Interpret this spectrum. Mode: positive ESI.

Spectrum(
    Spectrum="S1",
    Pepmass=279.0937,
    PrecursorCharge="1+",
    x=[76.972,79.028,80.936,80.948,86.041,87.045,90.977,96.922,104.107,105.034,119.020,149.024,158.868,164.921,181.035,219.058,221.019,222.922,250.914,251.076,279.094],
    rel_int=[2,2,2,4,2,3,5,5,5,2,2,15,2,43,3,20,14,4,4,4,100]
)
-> The ion is C18H16OP+. This scan alone may not settle the call. It comes off at 0.2 min.

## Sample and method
Species: Homo sapiens
Acquired on: Q Exactive
Extract: ethanol-water (9:1)
Time: day 6
Material: oral cavity swab
Method: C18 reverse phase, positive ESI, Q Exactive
Tags: SEED, untargeted metabolomics, fecal
Repository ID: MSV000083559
